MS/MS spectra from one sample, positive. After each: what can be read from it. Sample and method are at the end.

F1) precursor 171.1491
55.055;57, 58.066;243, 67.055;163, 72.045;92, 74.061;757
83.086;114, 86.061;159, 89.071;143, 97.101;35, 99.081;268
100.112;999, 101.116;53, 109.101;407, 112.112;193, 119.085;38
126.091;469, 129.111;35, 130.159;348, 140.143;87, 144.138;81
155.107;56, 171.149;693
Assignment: C9H19N2O+; most likely C9H18N2O as [M+H]+. No structure assigned. Elutes at 33.1 min.
Peak formulas, by exact mass: 171.149 C9H19N2O+ precursor; 144.138 C8H18NO+; 126.091 C7H12NO+; 112.112 C7H14N+; 109.101 C8H13+; 100.112 C6H14N+; 99.081 C6H11O+; 89.071 C3H9N2O+; 86.061 C4H8NO+; 83.086 C6H11+; 74.061 C3H8NO+; 72.045 C3H6NO+; 67.055 C5H7+; 58.066 C3H8N+; 55.055 C4H7+

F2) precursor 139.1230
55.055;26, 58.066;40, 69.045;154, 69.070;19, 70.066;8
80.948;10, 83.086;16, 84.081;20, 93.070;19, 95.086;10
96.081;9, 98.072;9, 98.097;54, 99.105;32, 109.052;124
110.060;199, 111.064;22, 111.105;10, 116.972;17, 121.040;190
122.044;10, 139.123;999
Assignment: Ion formula probably C8H15N2+. The call may need more than this one scan. Elutes at 33.1 min.

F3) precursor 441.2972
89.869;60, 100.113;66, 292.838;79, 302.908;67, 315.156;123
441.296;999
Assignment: Ion formula C26H42NaO4+; adduct and structure open. A better scan would help confirm this. Elutes at 33.1 min.

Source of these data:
Species named by the depositors: Water
Method: in-house method, reversed-phase LC-HRMS
Material: drinking water passive sampler extract
Keywords: Network
MassIVE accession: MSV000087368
